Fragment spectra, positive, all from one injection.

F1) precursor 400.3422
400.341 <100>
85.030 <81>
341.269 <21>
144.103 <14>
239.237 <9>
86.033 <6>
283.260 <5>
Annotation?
Ion formula C23H46NO4+; adduct and structure open. A better scan would help confirm this. Eluted at 445 s.

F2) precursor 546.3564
184.073 <100>
546.356 <26> C28H53NO7P+ precursor
104.107 <20> C5H14NO+
146.982 <17>
485.261 <12>
339.292 <10>
185.076 <6>
124.999 <6> C2H6O4P+
544.339 <5>
528.344 <4> C28H51NO6P+
Identity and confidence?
Likely the lipid LPC 20:3 (C28H52NO7P, [M+H]+). Eluted at 424 s.

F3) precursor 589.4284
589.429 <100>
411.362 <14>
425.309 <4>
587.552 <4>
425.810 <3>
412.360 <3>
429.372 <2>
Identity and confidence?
[M+Na]+ of C30H62O9; a weak lead is CCCCCCCCCCCCCCOCCOCCOCCOCCOCCOCCOCCOCCO or something close to it. Likely class: Organooxygen compounds. This ion alone may not settle the call. Eluted at 510 s.

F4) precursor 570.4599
133.086 <100> C6H13O3+
371.227 <62> C16H35O9+
177.111 <49> C8H17O4+
89.061 <47> C4H9O2+
372.232 <16>
134.090 <15>
221.142 <9>
327.203 <8> C14H31O8+
239.148 <7>
283.171 <5>
Identity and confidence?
Ion C29H64NO9+, likely [M+NH4]+ of C29H60O9; structure open. A better scan would help confirm this. Eluted at 487 s.
Ranked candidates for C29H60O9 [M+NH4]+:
  CCCCCCCCCCCC(C)OCCOCCOCCOCCOCCOCCOCCOCCO: 0.22
  CCCCCCCCCCCCCOCCOCCOCCOCCOCCOCCOCCOCCO: 0.15
  not listed: 0.63

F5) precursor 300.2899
282.279 <100> C18H36NO+
283.263 <71> C18H35O2+
95.087 <20>
109.102 <18> C8H13+
62.063 <9>
123.117 <9> C9H15+
81.072 <8>
284.270 <8>
85.103 <8>
96.090 <5>
Identity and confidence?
Likely Palmitoylethanolamide, CCCCCCCCCCCCCCCC(=O)NCCO or a close isomer (C18H37NO2, [M+H]+). Eluted at 480 s.
Ranked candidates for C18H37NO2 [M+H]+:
  Palmitoylethanolamide, CCCCCCCCCCCCCCCC(=O)NCCO: 0.74
  2-aminoethyl hexadecanoate, CCCCCCCCCCCCCCCC(=O)OCCN: 0.04
  not listed: 0.22

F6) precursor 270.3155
270.316 <100> C18H40N+ precursor
85.102 <11> C6H13+
71.087 <9>
Best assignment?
Ion formula C18H40N+; adduct and structure open. Likely class: Organonitrogen compounds. A better scan would help confirm this. Eluted at 472 s.

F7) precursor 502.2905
445.269 <100> C21H43NaO6P+
459.248 <65> C21H41NaO7P+
446.269 <23>
339.289 <18> C21H39O3+
104.109 <14>
460.256 <11>
184.072 <10>
340.293 <9>
195.002 <9> C3H9NaO6P+
475.216 <9>
Identity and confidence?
Ion C23H46NNaO7P+, likely [M+Na]+ of C23H46NO7P; structure open. Likely class: Glycerophospholipids. Eluted at 430 s.

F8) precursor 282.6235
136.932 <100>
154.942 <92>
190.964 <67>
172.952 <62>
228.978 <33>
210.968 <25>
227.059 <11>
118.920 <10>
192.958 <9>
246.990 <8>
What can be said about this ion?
Likely inorganic or metal-containing ion. Eluted at 409 s.

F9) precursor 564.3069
505.234 <100> C25H39NaO7P+
104.108 <29> C5H14NO+
506.237 <28>
146.981 <17> C2H5NaO4P+
564.309 <13> C28H48NNaO7P+ precursor
236.075 <6>
507.240 <6>
184.074 <4>
359.258 <4> C23H35O3+
235.070 <4>
Best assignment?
Likely the lipid LPC 20:5 (C28H48NO7P, [M+Na]+). Eluted at 394 s.

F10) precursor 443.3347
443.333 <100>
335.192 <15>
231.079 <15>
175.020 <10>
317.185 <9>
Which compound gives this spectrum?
Tentative composition C23H48NaO6+. This ion alone may not settle the call. Eluted at 492 s.

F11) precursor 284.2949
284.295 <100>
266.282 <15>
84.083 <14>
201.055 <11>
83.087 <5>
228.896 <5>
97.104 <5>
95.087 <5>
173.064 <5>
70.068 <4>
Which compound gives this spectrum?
Ion formula C18H38NO+; adduct and structure open. A better scan would help confirm this. Eluted at 588 s.

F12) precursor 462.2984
290.285 <100> C20H36N+
308.295 <44> C20H38NO+
291.287 <23>
462.293 <21>
309.300 <19>
388.260 <14>
135.113 <8>
155.003 <7>
444.293 <7>
109.101 <6> C8H13+
Identity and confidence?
Likely the lipid LPE O-18:3 (C23H44NO6P, [M+H]+). Eluted at 417 s.

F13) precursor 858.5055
184.073 <100>
717.486 <31> C47H66NaO4+
858.503 <24> C49H74NNaO8P+ precursor
718.488 <17>
164.008 <14> C2H8NNaO4P+
815.464 <14> C47H69NaO8P+
185.077 <13>
695.503 <9>
816.466 <6>
120.965 <6>
What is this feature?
Tentative composition C49H74NNaO8P+. Likely class: Glycerophospholipids. This ion alone may not settle the call. Eluted at 598 s.

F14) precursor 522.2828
184.074 <100>
337.274 <37> C21H37O3+
385.275 <35>
338.273 <9>
173.021 <8> C3H10O6P+
185.076 <7>
98.984 <5> H4O4P+
155.007 <5>
263.236 <3>
386.280 <3>
What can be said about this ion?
A weak lead: LPS 18:2, C24H44NO9P, [M+H]+. Eluted at 402 s.

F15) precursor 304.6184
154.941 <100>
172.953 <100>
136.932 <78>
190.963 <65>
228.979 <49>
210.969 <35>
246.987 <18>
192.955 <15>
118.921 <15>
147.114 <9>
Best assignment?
Likely inorganic or metal-containing ion. Eluted at 402 s.

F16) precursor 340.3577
340.357 <100> C22H46NO+ precursor
88.077 <13> C4H10NO+
338.340 <3>
184.072 <2>
89.078 <1>
270.317 <1> C18H40N+
124.998 <1>
264.272 <1>
Identity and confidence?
Ion formula C22H46NO+; adduct and structure open. A better scan would help confirm this. Eluted at 601 s.
Ranked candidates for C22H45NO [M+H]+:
  Docosanamide, CCCCCCCCCCCCCCCCCCCCCC(N)=O: 0.10
  4-octadecylmorpholine, CCCCCCCCCCCCCCCCCCN1CCOCC1: 0.04
  not listed: 0.86

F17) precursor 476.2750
433.232 <100> C19H39NaO7P+
313.272 <36>
434.237 <22>
415.225 <13>
314.279 <12>
195.002 <12> C3H9NaO6P+
120.966 <8>
449.198 <7>
353.261 <7>
467.214 <6>
Which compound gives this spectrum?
Likely the lipid LPE 16:0 (C21H44NO7P, [M+Na]+). This ion alone may not settle the call. Eluted at 419 s.

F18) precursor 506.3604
184.073 <100>
104.108 <70>
506.361 <57> C26H53NO6P+ precursor
125.000 <21> C2H6O4P+
86.097 <11> C5H12N+
504.346 <8>
195.003 <6>
166.062 <5> C5H13NO3P+
What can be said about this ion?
A weak lead: LPC O-18:2, C26H52NO6P, [M+H]+. Eluted at 418 s.

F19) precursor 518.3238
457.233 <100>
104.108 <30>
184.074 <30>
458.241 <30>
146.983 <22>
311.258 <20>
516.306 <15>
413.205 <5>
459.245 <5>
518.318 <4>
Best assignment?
Ion C26H49NO7P+, likely [M+H]+ of C26H48NO7P; structure open. Eluted at 396 s.

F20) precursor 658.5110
133.086 <100> C6H13O3+
459.278 <74>
177.112 <58> C8H17O4+
89.061 <40> C4H9O2+
460.284 <31>
658.507 <19> C33H72NO11+ precursor
221.140 <9>
415.256 <9>
131.072 <8>
Identity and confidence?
Ion C33H72NO11+, likely [M+NH4]+ of C33H68O11; structure open. Likely class: Organooxygen compounds. A better scan would help confirm this. Eluted at 485 s.
Ranked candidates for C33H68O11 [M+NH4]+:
  C13-Alcohol-10-ethoxylate, CCCCCCCCCCCCCOCCOCCOCCOCCOCCOCCOCCOCCOCCOCCO: 0.20
  CCCCCCCCCCCC(C)OCCOCCOCCOCCOCCOCCOCCOCCOCCOCCO: 0.18
  CC(C)CCCCCCCCCCOCCOCCOCCOCCOCCOCCOCCOCCOCCOCCO: 0.05
  not listed: 0.57

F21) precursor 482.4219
482.420 <100> C29H56NO4+ precursor
85.029 <43> C4H5O2+
423.346 <9> C26H47O4+
144.100 <6>
184.072 <5>
424.350 <4>
121.103 <3>
81.069 <3> C6H9+
109.104 <3>
Identity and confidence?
A weak lead: CAR 22:1, C29H56NO4, [M]+. A better scan would help confirm this. Eluted at 529 s.

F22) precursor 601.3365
341.305 <100> C21H41O3+
342.308 <30>
155.009 <12>
343.313 <5>
98.985 <4> H4O4P+
184.074 <4>
335.070 <4>
261.034 <3>
243.026 <2>
429.322 <2>
Annotation?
Likely the lipid LPI 18:0 (C27H53O12P, [M+H]+). Eluted at 444 s.

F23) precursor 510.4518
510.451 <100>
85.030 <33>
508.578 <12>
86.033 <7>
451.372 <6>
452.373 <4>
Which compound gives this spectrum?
Tentative composition C31H60NO4+. Eluted at 571 s.

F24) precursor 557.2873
385.274 <100> C25H37O3+
155.010 <35> C3H8O5P+
173.020 <30>
98.984 <29> H4O4P+
386.277 <26>
119.086 <24> C9H11+
159.118 <20> C12H15+
145.100 <19>
131.086 <19> C10H11+
157.100 <17> C12H13+
Annotation?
A weak lead: LPG 22:6, C28H45O9P, [M+H]+. A better scan would help confirm this. Eluted at 415 s.

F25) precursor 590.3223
531.249 <100> C27H41NaO7P+
532.252 <32>
104.107 <32> C5H14NO+
146.982 <15> C2H5NaO4P+
590.324 <12> C30H50NNaO7P+ precursor
184.071 <7>
385.273 <7>
533.258 <6>
505.202 <6>
407.255 <5>
Identity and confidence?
A weak lead: LPC 22:6, C30H50NO7P, [M+Na]+. Eluted at 412 s.

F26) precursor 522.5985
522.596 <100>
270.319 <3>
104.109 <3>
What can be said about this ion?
Tentative composition C36H76N+. A better scan would help confirm this. Eluted at 556 s.

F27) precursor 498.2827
313.274 <100> C19H37O3+
314.277 <22>
155.010 <17> C3H8O5P+
184.074 <16>
326.268 <13> C19H36NO3+
173.021 <12> C3H10O6P+
98.985 <8> H4O4P+
88.040 <6> C3H6NO2+
239.236 <6>
393.239 <4>
Which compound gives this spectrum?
Likely the lipid LPS 16:0 (C22H44NO9P, [M+H]+). Eluted at 413 s.

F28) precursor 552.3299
367.322 <100> C23H43O3+
184.074 <53>
368.324 <25>
380.319 <16>
155.011 <11> C3H8O5P+
98.985 <10> H4O4P+
173.019 <8>
293.283 <7> C20H37O+
106.051 <6>
367.274 <4>
Best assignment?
A weak lead: LPS 20:1, C26H50NO9P, [M+H]+. Eluted at 459 s.

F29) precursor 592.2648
505.232 <100> C25H39NaO7P+
503.187 <50>
592.264 <34> C28H44NNaO9P+ precursor
521.200 <27>
385.275 <23> C25H37O3+
506.236 <22>
207.998 <17> C3H8NNaO6P+
487.221 <17> C25H37NaO6P+
504.190 <15>
367.195 <12>
Best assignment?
A weak lead: LPS 22:6, C28H44NO9P, [M+Na]+. Eluted at 402 s.

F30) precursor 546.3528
487.279 <100> C23H45NaO7P+
488.280 <25>
546.353 <24> C26H54NNaO7P+ precursor
104.107 <22> C5H14NO+
146.981 <14> C2H5NaO4P+
341.306 <9> C21H41O3+
184.072 <6>
487.210 <6>
86.098 <5>
489.282 <4>
Annotation?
A weak lead: LPC 18:0, C26H54NO7P, [M+Na]+. Eluted at 459 s.

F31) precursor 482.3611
184.073 <100>
104.108 <91> C5H14NO+
482.361 <81> C24H53NO6P+ precursor
125.000 <27> C2H6O4P+
86.098 <10>
105.111 <6>
185.076 <6>
339.289 <3>
166.063 <2>
480.343 <2>
What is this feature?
Likely the lipid LPC O-16:0 (C24H52NO6P, [M+H]+). Eluted at 431 s.

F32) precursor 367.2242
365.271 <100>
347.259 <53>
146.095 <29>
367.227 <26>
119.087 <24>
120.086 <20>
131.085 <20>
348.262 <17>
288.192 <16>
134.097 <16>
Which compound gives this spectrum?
Tentative composition C22H32NaO3+. A better scan would help confirm this. Some main peaks are unassigned, so the spectrum may be mixed. Eluted at 437 s.

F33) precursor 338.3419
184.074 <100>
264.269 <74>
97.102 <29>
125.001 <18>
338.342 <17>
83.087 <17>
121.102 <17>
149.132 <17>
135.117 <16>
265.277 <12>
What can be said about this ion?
Low-mass fragments fit 135.117 C10H15+, 121.102 C9H13+, 97.102 C7H13+. Eluted at 586 s.

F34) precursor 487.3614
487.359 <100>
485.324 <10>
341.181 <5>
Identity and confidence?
Ion formula C25H52NaO7+; adduct and structure open. This ion alone may not settle the call. Eluted at 491 s.

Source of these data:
Source given for the study: food metagenome
Instrument: maXis
Sample: material: xxs trout (tail meat); method: dilution 5x
Project: GFOP - subsets - Qemistree
